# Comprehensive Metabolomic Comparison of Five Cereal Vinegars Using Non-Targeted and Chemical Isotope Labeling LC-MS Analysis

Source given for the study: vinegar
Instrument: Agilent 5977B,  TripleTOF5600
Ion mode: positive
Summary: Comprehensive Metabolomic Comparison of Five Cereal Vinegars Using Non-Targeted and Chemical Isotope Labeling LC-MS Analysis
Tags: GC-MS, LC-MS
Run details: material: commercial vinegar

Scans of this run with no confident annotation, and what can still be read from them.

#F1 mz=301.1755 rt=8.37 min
283.132	6
283.108	2
265.102	3
255.161	1
255.133	19	C12H19N2O4+ loss of C2H6O
237.125	2
227.135	2
211.082	2
199.114	2
199.072	6	C8H11N2O4+
187.074	6
181.064	3
171.077	6	C7H11N2O3+
167.064	2
153.069	5	C12H9+
152.104	5
144.102	100	C7H14NO2+
142.127	3
130.088	4
128.070	10	C6H10NO2+
125.073	1
124.114	1
111.054	5
102.057	2
100.072	1
98.097	6	C6H12N+
98.060	2
88.041	9
84.084	5
84.045	9	C4H6NO+
82.063	1
70.067	3
69.072	2
68.051	1
60.047	1
56.051	2
Which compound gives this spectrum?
Best ion formula, uncertain: C14H25N2O5+.

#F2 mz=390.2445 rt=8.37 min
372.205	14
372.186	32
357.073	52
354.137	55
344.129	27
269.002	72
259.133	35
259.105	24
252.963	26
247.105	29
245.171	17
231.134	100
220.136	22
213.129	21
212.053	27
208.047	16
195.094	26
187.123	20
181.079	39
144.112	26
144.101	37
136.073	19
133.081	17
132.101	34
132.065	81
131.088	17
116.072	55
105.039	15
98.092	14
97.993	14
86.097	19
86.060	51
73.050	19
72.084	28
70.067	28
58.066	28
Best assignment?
Low-mass fragments fit 132.065 C5H10NO3+, 116.072 C5H10NO2+, 86.097 C5H12N+, 86.060 C4H8NO+, 58.066 C3H8N+. Often a marker: 86.097 (leucine or isoleucine immonium); isomers are possible.

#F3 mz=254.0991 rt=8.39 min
239.087	8
236.125	18
208.114	4
208.096	20	C9H15NNaO3+ loss of CH2O2
208.087	18
195.090	100	C10H13NO3+•
194.094	16
193.078	16
183.098	28
182.079	3
172.074	7
167.062	7
166.082	46
149.077	3
142.060	3
140.052	6
136.033	9
133.048	9
115.052	8
108.042	11	C4H7NNaO+
97.987	5	C3NO3+
80.048	16	C3H7NNa+
70.066	4	C4H8N+
Best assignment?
Ion C10H17NNaO5+, likely [M+Na]+ of C10H17NO5; structure open. This ion alone may not settle the call.
